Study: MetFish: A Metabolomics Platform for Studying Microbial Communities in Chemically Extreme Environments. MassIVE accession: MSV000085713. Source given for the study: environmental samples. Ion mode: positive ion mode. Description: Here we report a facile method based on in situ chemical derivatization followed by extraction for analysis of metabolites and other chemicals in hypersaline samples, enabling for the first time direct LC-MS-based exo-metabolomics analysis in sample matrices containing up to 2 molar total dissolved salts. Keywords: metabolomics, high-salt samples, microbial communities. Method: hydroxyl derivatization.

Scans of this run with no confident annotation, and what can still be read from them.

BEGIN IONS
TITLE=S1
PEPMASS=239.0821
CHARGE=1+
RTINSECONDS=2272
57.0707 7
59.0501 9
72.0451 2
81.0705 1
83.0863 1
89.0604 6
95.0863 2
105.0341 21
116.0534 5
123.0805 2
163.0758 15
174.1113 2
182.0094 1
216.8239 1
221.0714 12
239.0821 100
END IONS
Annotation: C14H11N2O2+; most likely C14H10N2O2 as [M+H]+. No structure assigned.

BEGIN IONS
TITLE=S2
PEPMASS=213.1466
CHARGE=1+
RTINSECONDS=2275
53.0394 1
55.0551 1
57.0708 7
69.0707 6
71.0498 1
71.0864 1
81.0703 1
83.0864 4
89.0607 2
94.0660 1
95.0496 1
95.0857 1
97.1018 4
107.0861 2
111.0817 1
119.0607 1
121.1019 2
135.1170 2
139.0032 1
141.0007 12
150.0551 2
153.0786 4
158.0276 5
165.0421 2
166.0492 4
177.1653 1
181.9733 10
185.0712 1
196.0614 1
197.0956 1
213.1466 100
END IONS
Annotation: Low-mass fragments fit 71.0864 C5H11+.

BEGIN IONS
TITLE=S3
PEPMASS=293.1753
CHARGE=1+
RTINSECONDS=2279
57.0708 49 C4H9+
58.0741 1
71.0864 52 C5H11+
72.0897 2
91.0550 24 C7H7+
92.0584 2
93.0706 18 C7H9+
95.0499 3
101.0603 1
105.0341 65 C7H5O+
106.0375 3
116.0535 1
137.0603 2
149.0238 12 C8H5O3+
157.0500 3
163.0393 4 C9H7O3+
172.1160 1
181.0500 100 C9H9O4+
182.0534 6
209.1293 1
261.1485 1
293.1780 2 precursor
END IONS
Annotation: [M+H]+ of C17H24O4; a weak lead is 4-O-(2-ethylhexyl) 1-O-methyl benzene-1,4-dicarboxylate, CCCCC(CC)COC(=O)c1ccc(C(=O)OC)cc1 or something close to it. (p = 0.51).
Possible structures for C17H24O4 [M+H]+ (probability): 4-O-(2-ethylhexyl) 1-O-methyl benzene-1,4-dicarboxylate, CCCCC(CC)COC(=O)c1ccc(C(=O)OC)cc1 27% | 1-O-methyl 4-O-octyl benzene-1,4-dicarboxylate, CCCCCCCCOC(=O)c1ccc(C(=O)OC)cc1 18% | none of these 55%

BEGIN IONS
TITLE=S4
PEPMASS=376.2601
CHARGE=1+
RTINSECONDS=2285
57.0707 4 C4H9+ (*C(C)(C)C)
173.1326 2 C13H17+
209.1291 4 C11H17N2O2+
275.1765 1 C16H23N2O2+ (*c1cc(NC(=O)C(C)(C)C)cc(NC(=O)C(C)(C)C)c1)
292.2027 4 C16H26N3O2+ (*Nc1cc(NC(=O)C(C)(C)C)cc(NC(=O)C(C)(C)C)c1)
293.1863 8
294.1902 1
302.1870 13 C17H24N3O2+ loss of C4H10O
303.1889 1
323.0189 1
358.2495 3
376.2605 100 precursor
END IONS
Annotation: Likely CC(C)(C)C(=O)Nc1cc(NC(=O)C(C)(C)C)cc(NC(=O)C(C)(C)C)c1 (C21H33N3O3, [M+H]+). (p = 0.76).
Possible structures for C21H33N3O3 [M+H]+ (probability): CC(C)(C)C(=O)Nc1cc(NC(=O)C(C)(C)C)cc(NC(=O)C(C)(C)C)c1 76% | none of these 24%

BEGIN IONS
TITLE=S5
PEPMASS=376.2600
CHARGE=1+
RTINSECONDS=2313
57.0707 5 C4H9+ (*C(C)(C)C)
209.1291 5 C11H17N2O2+
210.1127 1
218.1289 1
219.1133 1
275.1753 2
292.2028 7 C16H26N3O2+ (*Nc1cc(NC(=O)C(C)(C)C)cc(NC(=O)C(C)(C)C)c1)
293.1862 12
294.1894 1
302.1870 19 C17H24N3O2+ loss of C4H10O
303.1899 2
323.0194 1
358.2496 3
376.2603 100 precursor
END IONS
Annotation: Likely CC(C)(C)C(=O)Nc1cc(NC(=O)C(C)(C)C)cc(NC(=O)C(C)(C)C)c1 (C21H33N3O3, [M+H]+). Likely class: Benzene and substituted derivatives. (p = 0.76).
Possible structures for C21H33N3O3 [M+H]+ (probability): CC(C)(C)C(=O)Nc1cc(NC(=O)C(C)(C)C)cc(NC(=O)C(C)(C)C)c1 76% | none of these 24%

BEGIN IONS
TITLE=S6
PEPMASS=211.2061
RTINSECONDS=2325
53.0032 3
55.0551 5 C4H7+
57.0708 100 C4H9+
59.0500 3
67.0551 19 C5H7+
69.0707 21 C5H9+
71.0500 1
71.0863 70 C5H11+
81.0706 26 C6H9+
83.0862 9 C6H11+
85.1019 37 C6H13+
93.0579 2
95.0862 48 C7H11+
96.0896 1
97.1018 5 C7H13+
105.0340 10
109.1018 20 C8H13+
111.1175 2
123.1173 5 C9H15+ loss of C5H12O
137.1330 2
149.0601 18
165.0422 3
168.0772 8
195.1237 2
END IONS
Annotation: [M+H-H2O]+ of C14H28O2; a weak lead is Myristic acid, CCCCCCCCCCCCCC(=O)O or something close to it. (p = 0.55).
Possible structures for C14H28O2 [M+H-H2O]+ (probability): Myristic acid, CCCCCCCCCCCCCC(=O)O 34% | 2-hydroxytetradecan-5-one, CCCCCCCCCC(=O)CCC(C)O 8% | 1-hydroxytetradecan-4-one, CCCCCCCCCCC(=O)CCCO 5% | none of these 53%

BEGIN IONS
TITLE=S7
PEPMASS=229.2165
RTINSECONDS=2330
53.0030 3
55.0551 19 C4H7+
57.0708 100 C4H9+
59.0500 3
67.0551 4
69.0707 31 C5H9+
71.0500 3
71.0864 69 C5H11+
75.0447 7 C3H7O2+
81.0707 8 C6H9+
83.0499 8 C5H7O+
83.0862 21 C6H11+
85.1019 48 C6H13+
87.0447 6 C4H7O2+
89.0604 55
95.0861 12 C7H11+
97.0651 8 C6H9O+
97.1018 10 C7H13+
101.0605 2
103.0759 41 C5H11O2+
108.0449 21
109.1015 9 C8H13+
111.1169 3
117.0914 18 C6H13O2+
121.1017 3
131.1071 8 C7H15O2+ loss of C7H14
135.1174 6
144.9779 16
145.1226 7 C8H17O2+ loss of C6H12
159.1381 3
174.0408 3
186.9887 15
191.1792 2
209.1900 3
229.2156 28 precursor
END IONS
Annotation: [M+H]+ of C14H28O2; a weak lead is Myristic acid, CCCCCCCCCCCCCC(=O)O or something close to it. (p = 0.64).
Possible structures for C14H28O2 [M+H]+ (probability): Myristic acid, CCCCCCCCCCCCCC(=O)O 19% | none of these 81%

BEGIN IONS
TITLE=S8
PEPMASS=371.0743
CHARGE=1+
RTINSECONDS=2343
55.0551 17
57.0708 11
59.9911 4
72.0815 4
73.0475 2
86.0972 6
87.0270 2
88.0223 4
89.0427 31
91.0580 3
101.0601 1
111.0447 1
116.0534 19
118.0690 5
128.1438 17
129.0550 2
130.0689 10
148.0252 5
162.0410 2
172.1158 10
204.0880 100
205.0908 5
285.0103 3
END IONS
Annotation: Low-mass fragments fit 128.1438 C8H18N+, 86.0972 C5H12N+.

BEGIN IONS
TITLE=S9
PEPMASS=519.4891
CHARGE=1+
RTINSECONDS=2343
57.0708 2
58.0660 4
67.0551 1
81.0706 10 C6H9+
95.0861 2
123.1173 100 C9H15+
124.1206 4
154.0863 1
168.1022 1
182.1184 2
196.1339 1
210.1488 1
224.1649 1
380.3531 13
381.3567 2
418.4048 2
446.4003 70 C29H52NO2+ loss of C4H11N
447.4038 11
519.4895 42 precursor
END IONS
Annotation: C33H63N2O2+; most likely C33H62N2O2 as [M+H]+. No structure assigned. (p = 0.79).
Possible structures for C33H62N2O2 [M+H]+ (probability): CCCCCCCCCCCCCCCCCCCCC1CC(=O)N(C2CC(C)(C)NC(C)(C)C2)C1=O (in silico) 19% | none of these 81%

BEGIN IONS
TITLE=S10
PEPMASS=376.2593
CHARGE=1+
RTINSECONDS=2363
55.0551 1
57.0708 10 C4H9+ (*C(C)(C)C)
71.0499 2 C4H7O+
71.0865 1 C5H11+
81.0706 1 C6H9+
83.0499 2 C5H7O+
85.1018 1 C6H13+
95.0860 1 C7H11+
101.0603 2 C5H9O2+
109.1017 1
156.1387 1 C9H18NO+
209.1291 5 C11H17N2O2+
210.1130 1
218.1294 1
219.1131 1
275.1756 2
292.2028 6 C16H26N3O2+ (*Nc1cc(NC(=O)C(C)(C)C)cc(NC(=O)C(C)(C)C)c1)
293.1862 12
294.1891 1
302.1870 20 C17H24N3O2+ loss of C4H10O
303.1899 2
357.3016 1
358.2498 3 C21H32N3O2+ loss of H2O
358.3042 1
376.2603 100 precursor
END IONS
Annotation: Likely CC(C)(C)C(=O)Nc1cc(NC(=O)C(C)(C)C)cc(NC(=O)C(C)(C)C)c1 (C21H33N3O3, [M+H]+). (p = 0.75).
Possible structures for C21H33N3O3 [M+H]+ (probability): CC(C)(C)C(=O)Nc1cc(NC(=O)C(C)(C)C)cc(NC(=O)C(C)(C)C)c1 75% | none of these 25%

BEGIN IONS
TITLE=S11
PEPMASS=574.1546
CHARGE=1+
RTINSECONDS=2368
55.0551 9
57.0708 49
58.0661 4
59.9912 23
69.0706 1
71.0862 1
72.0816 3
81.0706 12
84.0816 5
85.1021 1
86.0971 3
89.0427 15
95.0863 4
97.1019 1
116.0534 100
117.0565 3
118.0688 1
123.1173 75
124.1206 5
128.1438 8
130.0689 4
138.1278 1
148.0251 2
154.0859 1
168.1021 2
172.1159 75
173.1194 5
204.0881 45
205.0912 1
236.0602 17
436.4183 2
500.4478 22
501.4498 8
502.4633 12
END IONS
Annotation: Low-mass fragments fit 128.1438 C8H18N+, 123.1173 C9H15+, 84.0816 C5H10N+, 81.0706 C6H9+.

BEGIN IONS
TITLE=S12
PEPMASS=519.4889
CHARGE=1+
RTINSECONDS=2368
57.0708 3
58.0660 4 C3H8N+
67.0551 1
69.0706 1
71.0866 1
81.0706 11 C6H9+
95.0863 2
123.1173 100 C9H15+
124.1205 5
130.1593 1
154.0868 1
168.1031 1
182.1181 1
196.1342 1
210.1494 1
380.3532 14 C24H46NO2+
381.3564 2
418.4050 2
446.4004 66 C29H52NO2+ loss of C4H11N
447.4038 10
519.4897 35 precursor
END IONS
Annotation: C33H63N2O2+; most likely C33H62N2O2 as [M+H]+. No structure assigned. (p = 0.79).
Possible structures for C33H62N2O2 [M+H]+ (probability): CCCCCCCCCCCCCCCCCCCCC1CC(=O)N(C2CC(C)(C)NC(C)(C)C2)C1=O (in silico) 19% | none of these 81%

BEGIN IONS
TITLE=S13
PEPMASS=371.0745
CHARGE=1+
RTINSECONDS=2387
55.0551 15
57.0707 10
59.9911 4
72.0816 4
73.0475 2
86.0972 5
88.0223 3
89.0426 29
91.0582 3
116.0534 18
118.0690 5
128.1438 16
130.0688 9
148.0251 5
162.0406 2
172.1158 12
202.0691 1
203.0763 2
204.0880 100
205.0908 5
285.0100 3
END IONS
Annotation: Low-mass fragments fit 128.1438 C8H18N+, 86.0972 C5H12N+.

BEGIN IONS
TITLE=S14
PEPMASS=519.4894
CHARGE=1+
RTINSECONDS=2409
57.0708 2
58.0660 4
67.0551 1
69.0707 1
71.0863 1
81.0706 11 C6H9+
95.0864 2
97.1020 1
123.1173 100 C9H15+
124.1208 4
130.1593 1
154.0869 1
168.1026 1
182.1185 1
196.1346 1
210.1494 1
224.1648 1
299.0623 1
380.3531 14
381.3568 2
418.4057 3
446.4004 68 C29H52NO2+ loss of C4H11N
447.4044 10
519.4897 41 precursor
END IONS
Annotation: C33H63N2O2+; most likely C33H62N2O2 as [M+H]+. No structure assigned. (p = 0.79).
Possible structures for C33H62N2O2 [M+H]+ (probability): CCCCCCCCCCCCCCCCCCCCC1CC(=O)N(C2CC(C)(C)NC(C)(C)C2)C1=O (in silico) 19% | none of these 81%

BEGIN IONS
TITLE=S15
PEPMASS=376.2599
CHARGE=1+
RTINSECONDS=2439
57.0707 6 C4H9+ (*C(C)(C)C)
59.9911 1
116.0534 3
172.1158 1
209.1288 5 C11H17N2O2+
210.1126 1
219.1127 1
275.1758 1
292.2024 5
293.1860 10
302.1869 15 C17H24N3O2+ loss of C4H10O
303.1897 1
358.2500 3 C21H32N3O2+ loss of H2O
376.2602 100 precursor
END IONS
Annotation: Likely CC(C)(C)C(=O)Nc1cc(NC(=O)C(C)(C)C)cc(NC(=O)C(C)(C)C)c1 (C21H33N3O3, [M+H]+). Likely class: Benzene and substituted derivatives. (p = 0.76).
Possible structures for C21H33N3O3 [M+H]+ (probability): CC(C)(C)C(=O)Nc1cc(NC(=O)C(C)(C)C)cc(NC(=O)C(C)(C)C)c1 76% | none of these 24%

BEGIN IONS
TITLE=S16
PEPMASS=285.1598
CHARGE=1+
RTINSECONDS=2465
110.0970 2
164.1311 1
188.0710 6 C11H10NO2+ loss of C6H11N
240.1018 2
255.1129 4
269.1291 3
270.1368 100 C16H18N2O2+•
271.1400 11
285.1602 93 precursor
END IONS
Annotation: C17H21N2O2+; most likely C17H20N2O2 as [M+H]+. No structure assigned. (p = 0.75)
